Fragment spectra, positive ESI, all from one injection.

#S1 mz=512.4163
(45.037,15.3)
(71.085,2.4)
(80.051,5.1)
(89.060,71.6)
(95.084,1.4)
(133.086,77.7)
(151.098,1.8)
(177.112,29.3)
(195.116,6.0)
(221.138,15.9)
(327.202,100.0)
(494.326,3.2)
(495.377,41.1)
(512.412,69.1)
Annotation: Low-mass fragments fit 89.060 C4H9O2+, 80.051 C5H6N+. Commonly read as 89.060 (polyethylene glycol unit), though other structures fit. No formula scored well. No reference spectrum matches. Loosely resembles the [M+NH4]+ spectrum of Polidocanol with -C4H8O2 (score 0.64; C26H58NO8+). Retention 7.8 min.

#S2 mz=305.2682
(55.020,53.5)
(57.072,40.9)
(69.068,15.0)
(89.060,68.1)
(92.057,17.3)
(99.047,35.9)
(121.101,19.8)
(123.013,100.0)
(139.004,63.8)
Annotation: Best ion formula, uncertain: C17H37O4+. This ion alone may not settle the call. Retention 7.8 min.

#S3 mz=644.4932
(45.037,2.4)
(85.103,7.1) C6H13+
(89.060,13.9) C4H9O2+
(133.086,12.1) C6H13O3+
(177.116,7.0)
(257.248,11.2) C16H33O2+
(301.273,3.7) C18H37O3+
(309.186,7.4) C21H25O2+
(346.260,7.9) C18H36NO5+
(459.280,5.3) C20H43O11+
(459.302,4.5)
(627.468,13.2) C32H67O11+
(627.493,16.7)
(644.493,100.0) precursor
Annotation: Best ion formula, uncertain: C32H70NO11+. Retention 7.9 min.

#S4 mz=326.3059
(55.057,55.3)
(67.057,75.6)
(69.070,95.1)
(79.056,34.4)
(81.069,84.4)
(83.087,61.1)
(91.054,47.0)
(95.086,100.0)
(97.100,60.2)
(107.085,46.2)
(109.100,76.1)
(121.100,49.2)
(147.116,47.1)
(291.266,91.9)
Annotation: Ion formula C20H40NO2+; adduct and structure open. Retention 8.0 min.

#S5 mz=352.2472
(81.019,72.6) CH5O4+
(89.060,6.6)
(94.027,49.5) C3H5NNaO+
(109.052,11.0)
(123.067,11.7)
(136.077,4.1) C8H10NO+
(150.091,8.6) C9H12NO+
(151.097,8.7) C6H15O4+
(164.103,9.0)
(178.124,9.4) C11H16NO+
(192.137,29.3) C10H19NNaO+
(207.160,30.4) C10H23O4+
(234.144,21.6)
(236.163,100.0) C12H23NNaO2+
Annotation: C18H35NNaO4+; most likely C18H35NO4 as [M+Na]+. No structure assigned. This scan alone may not settle the call. Retention 7.8 min.
Candidates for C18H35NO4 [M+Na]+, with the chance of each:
  CCCCCCCCC1OOC(CCCCCCCC(N)=O)O1 (in silico) 14%
  other 86%

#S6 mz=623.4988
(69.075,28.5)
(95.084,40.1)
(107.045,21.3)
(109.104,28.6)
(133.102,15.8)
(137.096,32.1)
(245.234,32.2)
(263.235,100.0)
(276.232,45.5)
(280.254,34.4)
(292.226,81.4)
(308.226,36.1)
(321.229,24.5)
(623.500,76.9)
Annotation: Low-mass fragments fit 133.102 C10H13+. Ranked ion formulas (unconfirmed): C36H67N2O6+, score 0.15. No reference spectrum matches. Retention 7.9 min.

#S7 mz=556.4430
(45.037,7.0)
(85.105,7.1)
(89.061,46.8) C4H9O2+
(109.106,4.6)
(133.085,49.5) C6H13O3+
(175.096,5.9) C8H15O4+
(177.111,19.8) C8H17O4+
(283.168,5.6)
(283.184,3.7)
(371.226,90.1) C16H35O9+
(399.271,4.4)
(539.403,11.6)
(539.431,16.7)
(556.438,100.0) precursor
Annotation: [M+NH4]+ of C28H58O9; a weak lead is Octaethylene glycol monododecyl ether, CCCCCCCCCCCCOCCOCCOCCOCCOCCOCCOCCOCCO or something close to it. Class: Organooxygen compounds. Retention 7.8 min.
Candidates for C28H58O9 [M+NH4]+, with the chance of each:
  Octaethylene glycol monododecyl ether, CCCCCCCCCCCCOCCOCCOCCOCCOCCOCCOCCOCCO 53%
  CCCCCCCCCCC(C)OCCOCCOCCOCCOCCOCCOCCOCCO (in silico) 4%
  other 43%

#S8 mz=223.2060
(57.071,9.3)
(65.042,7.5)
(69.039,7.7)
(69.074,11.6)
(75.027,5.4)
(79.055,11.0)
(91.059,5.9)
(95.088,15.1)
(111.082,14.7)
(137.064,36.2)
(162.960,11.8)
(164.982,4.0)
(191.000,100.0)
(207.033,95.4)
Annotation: Reads as siloxane background ion. Retention 7.9 min.

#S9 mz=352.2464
(57.069,3.2)
(74.097,5.5) C4H12N+
(81.019,69.2) CH5O4+
(87.046,3.0)
(94.026,20.4) C3H5NNaO+
(97.111,9.4)
(108.042,15.9) C4H7NNaO+
(109.101,5.5) C8H13+
(122.057,5.8) C5H9NNaO+
(136.071,17.1)
(150.086,25.7)
(165.112,33.1) C7H17O4+
(194.114,100.0) C9H17NNaO2+
(210.115,7.6)
Annotation: C18H35NNaO4+; most likely C18H35NO4 as [M+Na]+. No structure assigned. Retention 8.0 min.
Candidates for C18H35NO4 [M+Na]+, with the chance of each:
  CCCCCCCCC1OOC(CCCCCCCC(N)=O)O1 (in silico) 19%
  other 81%

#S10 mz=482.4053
(45.036,7.3)
(57.072,5.0)
(71.086,6.4) C5H11+
(85.103,6.1)
(89.061,29.6)
(99.117,4.2) C7H15+
(113.132,3.7)
(127.147,3.4)
(133.087,21.1)
(177.111,11.7)
(271.264,6.6)
(283.176,21.1) C12H27O7+
(465.379,100.0) C25H53O7+
(482.403,33.2) precursor
Annotation: C25H56NO7+; most likely C25H52O7 as [M+NH4]+. No structure assigned. Class: Organooxygen compounds. Retention 7.9 min.
Candidates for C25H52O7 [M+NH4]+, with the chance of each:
  CCCCCCCCCCCCCOCCOCCOCCOCCOCCOCCO 33%
  CC(C)CCCCCCCCCCOCCOCCOCCOCCOCCOCCO 15%
  other 52%

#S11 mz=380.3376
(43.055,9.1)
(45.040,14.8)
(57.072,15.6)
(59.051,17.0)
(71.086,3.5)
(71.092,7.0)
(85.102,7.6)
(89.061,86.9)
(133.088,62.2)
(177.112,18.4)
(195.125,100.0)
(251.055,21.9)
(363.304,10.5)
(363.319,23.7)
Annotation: Ion formula C20H46NO5+; adduct and structure open. Retention 8.0 min.

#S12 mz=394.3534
(43.059,4.3)
(45.037,11.4)
(57.072,15.9)
(71.086,24.9) C5H11+
(85.102,17.2) C6H13+
(89.061,47.1)
(99.118,7.2) C7H15+
(113.132,7.0) C8H17+
(127.147,6.1)
(133.086,36.7)
(151.096,10.7) C6H15O4+
(177.112,9.6)
(195.122,60.0) C8H19O5+
(377.330,100.0) C21H45O5+
Annotation: C21H48NO5+; most likely C21H44O5 as [M+NH4]+. No structure assigned. This scan alone may not settle the call. Retention 8.0 min.
Candidates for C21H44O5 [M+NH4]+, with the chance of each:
  2-[2-[2-(2-tridecoxyethoxy)ethoxy]ethoxy]ethanol, CCCCCCCCCCCCCOCCOCCOCCOCCO 24%
  2-[2-[2-[2-(11-methyldodecoxy)ethoxy]ethoxy]ethoxy]ethanol, CC(C)CCCCCCCCCCOCCOCCOCCOCCO 5%
  other 71%

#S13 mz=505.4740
(81.071,8.5) C6H9+
(83.050,6.6) C5H7O+
(105.070,6.0) C8H9+
(107.085,7.9) C8H11+
(109.101,5.7) C8H13+
(123.115,7.5)
(131.083,8.2) C5H11N2O2+
(145.101,11.9) C11H13+
(173.134,8.9) C13H17+
(187.144,12.3) C9H19N2O2+
(228.231,100.0) C14H30NO+
(243.210,13.3) C18H27+
(261.223,30.6) C18H29O+
(278.254,14.3)
Annotation: Best ion formula, uncertain: C32H61N2O2+. Retention 8.0 min.
Candidates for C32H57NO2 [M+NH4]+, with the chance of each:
  CCC=CCC=CCC=CCCCCCCCC(=O)NC(=O)CCCCCCCCCCCCC (in silico) 20%
  other 80%

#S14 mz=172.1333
(41.040,9.3)
(55.054,28.1) C4H7+
(57.031,10.9)
(59.048,5.6)
(65.042,11.7)
(67.054,100.0) C5H7+
(69.073,16.5)
(70.980,9.1)
(79.053,16.0)
(81.071,32.4) C6H9+
(84.958,6.7)
(91.054,27.4) C7H7+
(109.096,13.2)
(109.104,24.4)
Annotation: Ion formula C9H18NO2+; adduct and structure open. This scan alone may not settle the call. Retention 7.9 min.

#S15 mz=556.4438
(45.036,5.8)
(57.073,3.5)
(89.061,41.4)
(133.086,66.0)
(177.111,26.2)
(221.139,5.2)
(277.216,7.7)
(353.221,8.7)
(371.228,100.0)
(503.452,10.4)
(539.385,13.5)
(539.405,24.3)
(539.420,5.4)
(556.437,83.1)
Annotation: Low-mass fragments fit 89.061 C4H9O2+. Commonly read as 89.061 (polyethylene glycol unit), though other structures fit. No formula scored well. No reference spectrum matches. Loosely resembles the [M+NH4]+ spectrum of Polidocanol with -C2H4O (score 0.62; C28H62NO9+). Retention 7.9 min.

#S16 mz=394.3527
(57.071,23.2) C4H9+
(69.072,14.8) C5H9+
(71.087,26.6) C5H11+
(85.102,38.4) C6H13+
(89.059,54.2)
(113.134,22.2) C8H17+
(119.086,17.3) C9H11+
(131.088,14.8)
(133.087,57.0)
(143.092,17.8)
(161.132,17.7) C12H17+
(195.120,74.6)
(285.220,15.1)
(377.329,100.0) C21H45O5+
Annotation: Best ion formula, uncertain: C21H48NO5+. Retention 7.9 min.
Candidates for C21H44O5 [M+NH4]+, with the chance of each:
  2-[2-[2-(2-tridecoxyethoxy)ethoxy]ethoxy]ethanol, CCCCCCCCCCCCCOCCOCCOCCOCCO 38%
  2-[2-[2-[2-(11-methyldodecoxy)ethoxy]ethoxy]ethoxy]ethanol, CC(C)CCCCCCCCCCOCCOCCOCCOCCO 6%
  2-[2-[2-(2-tridecan-7-yloxyethoxy)ethoxy]ethoxy]ethanol, CCCCCCC(CCCCCC)OCCOCCOCCOCCO 3%
  other 53%

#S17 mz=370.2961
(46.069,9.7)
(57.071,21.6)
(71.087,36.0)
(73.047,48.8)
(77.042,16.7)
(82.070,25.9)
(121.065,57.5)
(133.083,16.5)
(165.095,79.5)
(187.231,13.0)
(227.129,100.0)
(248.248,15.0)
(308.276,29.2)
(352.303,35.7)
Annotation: Ion formula C21H40NO4+; adduct and structure open. Retention 7.8 min.

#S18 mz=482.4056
(71.085,12.9) C5H11+
(85.103,10.0) C6H13+
(89.059,28.1)
(133.085,29.2)
(177.112,14.4)
(184.071,25.8)
(283.175,100.0) C12H27O7+
(285.243,18.3)
(303.244,9.5)
(311.252,12.8)
(422.233,14.9)
(465.373,68.0)
(465.389,13.7)
(482.409,15.9) precursor
Annotation: C25H56NO7+; most likely C25H52O7 as [M+NH4]+. No structure assigned. Class: Organooxygen compounds. This scan alone may not settle the call. Retention 7.8 min.
Candidates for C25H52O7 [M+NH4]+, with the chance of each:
  CCCCCCCCCCCCCOCCOCCOCCOCCOCCOCCO 27%
  CC(C)CCCCCCCCCCOCCOCCOCCOCCOCCOCCO 12%
  other 61%

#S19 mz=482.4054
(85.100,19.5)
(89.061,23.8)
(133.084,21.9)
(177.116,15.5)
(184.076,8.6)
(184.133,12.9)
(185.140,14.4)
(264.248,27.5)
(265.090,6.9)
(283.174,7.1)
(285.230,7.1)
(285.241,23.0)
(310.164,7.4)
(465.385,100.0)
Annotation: Ion formula C25H56NO7+; adduct and structure open. This scan alone may not settle the call. Retention 7.8 min.

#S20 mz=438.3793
(45.036,9.6)
(57.072,8.5)
(71.087,15.4) C5H11+
(85.102,13.2) C6H13+
(89.060,29.0)
(111.117,4.8) C8H15+
(113.131,5.2)
(133.069,6.7)
(133.087,22.1)
(151.096,4.5) C6H15O4+
(177.113,5.1)
(239.150,32.1) C10H23O6+
(421.320,4.5)
(421.348,100.0)
Annotation: C23H52NO6+; most likely C23H48O6 as [M+NH4]+. No structure assigned. Class: Organooxygen compounds. Retention 7.9 min.
Candidates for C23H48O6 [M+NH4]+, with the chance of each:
  2-[2-[2-[2-(2-tridecoxyethoxy)ethoxy]ethoxy]ethoxy]ethanol, CCCCCCCCCCCCCOCCOCCOCCOCCOCCO 13%
  CC(C)CCCCCCCCCCOCCOCCOCCOCCOCCO 9%
  CCCCCCCCCCC(C)COCCOCCOCCOCCOCCO (in silico) 3%
  other 75%

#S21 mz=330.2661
(91.055,34.2) C7H7+
(95.087,27.1) C7H11+
(105.070,64.1) C8H9+
(107.049,55.5) C7H7O+
(121.065,35.0) C8H9O+
(131.053,18.3)
(131.090,23.1)
(133.065,100.0) C9H9O+
(145.065,30.6) C10H9O+
(147.081,18.8) C10H11O+
(159.079,25.2)
(163.077,58.6) C10H11O2+
(177.090,20.0)
(189.094,21.3)
Annotation: Best ion formula, uncertain: C18H36NO4+. Retention 7.8 min.

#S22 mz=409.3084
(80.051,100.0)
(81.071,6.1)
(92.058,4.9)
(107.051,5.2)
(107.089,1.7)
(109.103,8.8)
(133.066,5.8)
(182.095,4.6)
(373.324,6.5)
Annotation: Best ion formula, uncertain: C28H41O2+. This scan alone may not settle the call. Much of the strong signal is not assigned to this ion. Retention 7.8 min.

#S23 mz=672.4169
(95.084,12.2) C7H11+
(133.087,7.9) C6H13O3+
(163.075,17.4) C10H11O2+
(239.238,21.1) C16H31O+
(308.305,16.0)
(313.274,100.0) C19H37O3+
(326.305,12.3) C20H40NO2+
(331.287,92.5) C19H39O4+
(395.178,42.9)
(475.308,24.8)
(637.398,22.9)
(637.471,17.2)
(655.329,17.5)
(655.512,23.3)
Annotation: Best ion formula, uncertain: C31H62NO14+. Retention 8.0 min.

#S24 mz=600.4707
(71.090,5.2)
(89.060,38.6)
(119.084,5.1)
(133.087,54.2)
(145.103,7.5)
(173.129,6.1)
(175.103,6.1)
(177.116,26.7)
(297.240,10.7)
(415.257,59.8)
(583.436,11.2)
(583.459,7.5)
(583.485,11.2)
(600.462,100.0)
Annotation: Low-mass fragments fit 89.060 C4H9O2+. Commonly read as 89.060 (polyethylene glycol unit), though other structures fit. No formula scored well. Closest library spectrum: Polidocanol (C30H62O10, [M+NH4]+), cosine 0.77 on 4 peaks; too weak to name it. Retention 7.8 min.

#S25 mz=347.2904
(67.055,88.9) C5H7+
(69.071,25.9) C5H9+
(79.056,68.2)
(81.070,59.1) C6H9+
(91.055,25.2) C7H7+
(93.070,48.4) C7H9+
(95.086,40.9) C7H11+
(107.085,50.9) C8H11+
(109.101,100.0) C8H13+
(117.072,43.4) C9H9+
(135.081,35.1) C9H11O+
(135.119,26.7)
(155.108,85.3) C9H15O2+
(172.133,45.6) C9H18NO2+
Annotation: Best ion formula, uncertain: C18H39N2O4+. Retention 7.9 min.

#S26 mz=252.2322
(55.056,67.4) C4H7+
(67.056,82.8) C5H7+
(69.071,58.2) C5H9+
(79.055,43.8) C6H7+
(81.071,100.0) C6H9+
(83.086,53.4) C6H11+
(91.056,32.1) C7H7+
(93.070,30.8) C7H9+
(95.086,95.7) C7H11+
(109.102,56.1) C8H13+
(119.086,31.2) C9H11+
(133.101,28.5) C10H13+
(135.118,32.5) C10H15+
(217.195,36.4) C16H25+
Annotation: Tentatively the lipid FA 16:2 amide (C16H29NO, [M+H]+). Retention 7.8 min.

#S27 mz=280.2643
(55.057,38.9)
(67.055,50.3) C5H7+
(69.071,42.6) C5H9+
(81.071,66.5) C6H9+
(83.086,54.1) C6H11+
(91.052,41.2)
(93.068,42.5)
(95.086,64.9) C7H11+
(109.099,43.9)
(147.115,37.5)
(149.020,100.0)
(150.026,84.1)
(245.226,37.1) C18H29+
(263.239,33.3) C18H31O+
Annotation: Ion formula C18H34NO+; adduct and structure open. Retention 7.9 min.

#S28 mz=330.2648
(77.040,14.4) C6H5+
(91.054,30.1) C7H7+
(105.071,77.0) C8H9+
(107.049,33.7) C7H7O+
(109.102,15.0) C8H13+
(121.065,31.4) C8H9O+
(131.084,19.4)
(133.065,100.0) C9H9O+
(155.109,22.9)
(159.080,20.0) C11H11O+
(163.076,63.1) C10H11O2+
(177.094,22.4)
(189.088,26.0)
(207.078,16.2)
Annotation: Best ion formula, uncertain: C18H36NO4+. Retention 8.0 min.

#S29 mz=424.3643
(45.036,15.8)
(57.074,5.8)
(59.051,3.5)
(71.085,14.8) C5H11+
(85.101,12.7) C6H13+
(89.060,86.8)
(97.100,4.5) C7H13+
(133.084,37.8)
(151.097,13.2) C6H15O4+
(177.115,23.4)
(209.144,4.4)
(239.151,100.0) C10H23O6+
(407.333,21.6)
(424.360,28.4) precursor
Annotation: Likely Laureth-5, CCCCCCCCCCCCOCCOCCOCCOCCOCCO or a close isomer (C22H46O6, [M+NH4]+). Class: Organooxygen compounds. Retention 7.9 min.
Candidates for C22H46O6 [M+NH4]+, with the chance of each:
  Laureth-5, CCCCCCCCCCCCOCCOCCOCCOCCOCCO 78%
  other 22%

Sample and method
Source given for the study: unidentified soil organisms
Mass spectrometer: TripleTOF 5600
Run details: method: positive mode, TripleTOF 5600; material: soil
Dataset: Nitrogen deposition soil samples
Accession: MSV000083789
